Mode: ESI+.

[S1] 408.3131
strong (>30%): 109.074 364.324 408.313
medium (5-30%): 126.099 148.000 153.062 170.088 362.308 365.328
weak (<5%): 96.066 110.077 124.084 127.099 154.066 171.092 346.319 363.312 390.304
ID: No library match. No confident formula. Losses from the precursor: CO2 to 364.324, CH2O2 to 362.308. RT 6.8 min.

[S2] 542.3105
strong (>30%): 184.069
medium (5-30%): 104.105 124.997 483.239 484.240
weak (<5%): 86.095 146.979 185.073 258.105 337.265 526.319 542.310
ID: Tentative composition C24H49NO10P+. This ion alone may not settle the call. Much of the strong signal is not assigned to this ion. RT 6.8 min.

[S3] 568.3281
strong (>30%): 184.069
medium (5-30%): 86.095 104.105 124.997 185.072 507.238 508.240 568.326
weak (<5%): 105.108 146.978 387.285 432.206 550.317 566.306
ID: Tentative composition C28H50NNaO7P+. The selected precursor is its M+2 isotope peak. RT 6.8 min.

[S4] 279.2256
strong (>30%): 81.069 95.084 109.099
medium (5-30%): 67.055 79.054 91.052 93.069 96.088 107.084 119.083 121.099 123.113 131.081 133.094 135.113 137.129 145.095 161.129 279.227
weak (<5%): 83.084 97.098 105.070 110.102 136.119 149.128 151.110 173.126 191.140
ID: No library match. No confident formula. By mass alone: 79.054 C6H7+, 67.055 C5H7+. RT 6.9 min.

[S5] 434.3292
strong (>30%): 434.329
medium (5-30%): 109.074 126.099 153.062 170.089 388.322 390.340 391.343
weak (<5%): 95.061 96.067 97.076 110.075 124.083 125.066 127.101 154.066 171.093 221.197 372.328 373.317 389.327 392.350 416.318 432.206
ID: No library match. No confident formula. Losses from the precursor: CO2 to 390.340, CH2O2 to 388.322. RT 7.0 min.

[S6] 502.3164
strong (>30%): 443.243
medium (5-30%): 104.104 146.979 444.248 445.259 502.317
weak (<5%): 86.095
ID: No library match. Formula candidates: C29H44NO6+, score 0.48. Losses from the precursor: C3H9N to 443.243. RT 7.2 min.

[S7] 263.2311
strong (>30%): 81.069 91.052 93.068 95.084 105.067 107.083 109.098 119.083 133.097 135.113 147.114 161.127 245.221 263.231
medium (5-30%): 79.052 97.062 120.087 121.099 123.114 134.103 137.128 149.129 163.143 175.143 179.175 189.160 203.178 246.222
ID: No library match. No confident formula. Losses from the precursor: H2O to 245.221. RT 7.2 min.

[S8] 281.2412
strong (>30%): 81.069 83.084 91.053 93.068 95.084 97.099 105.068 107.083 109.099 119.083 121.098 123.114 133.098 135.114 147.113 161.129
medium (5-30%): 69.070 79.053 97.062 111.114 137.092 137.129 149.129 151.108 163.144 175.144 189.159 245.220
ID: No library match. No confident formula. Losses from the precursor: 2 H2O to 245.220. By mass alone: 69.070 C5H9+. RT 7.3 min.

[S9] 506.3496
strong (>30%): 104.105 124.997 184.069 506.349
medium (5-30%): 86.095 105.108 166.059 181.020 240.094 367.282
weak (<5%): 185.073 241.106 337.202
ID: Ion formula C24H52NNaO6P+; adduct and structure open. The selected precursor is its M+2 isotope peak. RT 7.3 min.

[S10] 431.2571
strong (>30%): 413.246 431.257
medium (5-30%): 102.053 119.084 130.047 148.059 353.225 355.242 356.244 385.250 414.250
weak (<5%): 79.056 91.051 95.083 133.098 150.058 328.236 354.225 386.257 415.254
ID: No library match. No confident formula. Losses from the precursor: H2O to 413.246, CH2O2 to 385.250. RT 7.4 min.

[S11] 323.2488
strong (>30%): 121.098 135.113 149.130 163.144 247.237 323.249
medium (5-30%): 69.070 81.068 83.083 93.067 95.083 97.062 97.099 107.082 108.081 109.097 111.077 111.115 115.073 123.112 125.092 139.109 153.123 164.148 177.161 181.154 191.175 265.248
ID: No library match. No confident formula. By mass alone: 108.081 C7H10N+, 69.070 C5H9+. RT 7.6 min.

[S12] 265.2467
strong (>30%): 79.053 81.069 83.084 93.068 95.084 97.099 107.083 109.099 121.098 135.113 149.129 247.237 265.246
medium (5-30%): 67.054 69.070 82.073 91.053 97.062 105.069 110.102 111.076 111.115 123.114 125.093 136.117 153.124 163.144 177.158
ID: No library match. No confident formula. Losses from the precursor: H2O to 247.237. By mass alone: 163.144 C7H19N2O2+, 135.113 C5H15N2O2+. RT 7.7 min.

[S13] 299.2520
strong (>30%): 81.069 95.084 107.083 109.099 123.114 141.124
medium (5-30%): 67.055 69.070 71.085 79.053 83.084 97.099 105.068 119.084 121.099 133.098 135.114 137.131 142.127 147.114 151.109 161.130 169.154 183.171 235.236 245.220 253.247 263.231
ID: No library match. No confident formula. Losses from the precursor: CH2O2 to 253.247, CH2O2 + H2O to 235.236. By mass alone: 81.069 C6H9+, 71.085 C5H11+, 69.070 C5H9+, 67.055 C5H7+. RT 7.8 min.

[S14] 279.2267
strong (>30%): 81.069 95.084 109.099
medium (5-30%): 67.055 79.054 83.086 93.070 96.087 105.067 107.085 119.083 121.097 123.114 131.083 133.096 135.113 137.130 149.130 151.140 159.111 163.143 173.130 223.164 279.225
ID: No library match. No confident formula. By mass alone: 163.143 C7H19N2O2+, 135.113 C5H15N2O2+, 133.096 C5H13N2O2+, 121.097 C4H13N2O2+, 79.054 C6H7+, 67.055 C5H7+. RT 8.2 min.

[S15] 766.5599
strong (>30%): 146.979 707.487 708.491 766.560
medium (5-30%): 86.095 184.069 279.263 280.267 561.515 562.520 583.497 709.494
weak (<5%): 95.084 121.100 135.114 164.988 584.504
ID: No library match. No confident formula. Losses from the precursor: C3H9N to 707.487. By mass alone: 86.095 C5H12N+. RT 8.2 min.

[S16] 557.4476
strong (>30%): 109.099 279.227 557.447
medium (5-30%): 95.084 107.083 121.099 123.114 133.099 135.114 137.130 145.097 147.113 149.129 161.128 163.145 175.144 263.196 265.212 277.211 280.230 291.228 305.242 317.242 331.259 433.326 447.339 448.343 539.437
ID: Possibly a dimer of the ion at 279.227. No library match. No confident formula. Losses from the precursor: H2O to 539.437. By mass alone: 145.097 C6H13N2O2+. RT 8.2 min.

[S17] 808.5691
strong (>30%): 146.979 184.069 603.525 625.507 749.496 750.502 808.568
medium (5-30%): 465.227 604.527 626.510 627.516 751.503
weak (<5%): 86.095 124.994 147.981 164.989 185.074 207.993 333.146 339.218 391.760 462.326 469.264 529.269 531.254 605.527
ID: Tentative composition C42H83NO11P+. A better scan would help confirm this. RT 8.2 min.
Candidates for C42H82NO11P [M+H]+, with the chance of each: 28% CCCCCCCCCCCCCCCC(=O)OCC(COP(=O)([O-])OCC[N+](C)(C)C)OC(=O)CCCCCCCC1OOC(CCCCCCCC)O1; 72% other
Peaks: 465.227 C21H38O9P+; 749.496 C39H74O11P+ loss of C3H9N; 808.568 C42H83NO11P+ (precursor)

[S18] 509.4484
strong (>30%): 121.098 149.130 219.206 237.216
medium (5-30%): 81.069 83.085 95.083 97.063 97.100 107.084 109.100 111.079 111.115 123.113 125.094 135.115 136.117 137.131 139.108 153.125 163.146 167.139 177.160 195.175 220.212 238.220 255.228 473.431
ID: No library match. No confident formula. By mass alone: 97.100 C7H13+, 83.085 C6H11+. RT 8.4 min.

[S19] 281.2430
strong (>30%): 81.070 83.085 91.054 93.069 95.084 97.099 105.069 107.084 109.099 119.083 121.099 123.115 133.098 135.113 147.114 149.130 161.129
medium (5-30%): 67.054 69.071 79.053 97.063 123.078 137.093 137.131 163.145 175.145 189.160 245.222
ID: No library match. No confident formula. Losses from the precursor: 2 H2O to 245.222. By mass alone: 81.070 C6H9+, 79.053 C6H7+, 69.071 C5H9+, 67.054 C5H7+. RT 8.5 min.

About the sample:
Source given for the study: food metagenome
Instrument: maXis
This injection: method: C18 reversed-phase UHPLC, maXis Impact, positive mode; material: turkey; extract: ethanol
Dataset: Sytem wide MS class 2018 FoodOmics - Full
Keywords: GFOP, MS course project, food, beverage, tomato, tea
Accession: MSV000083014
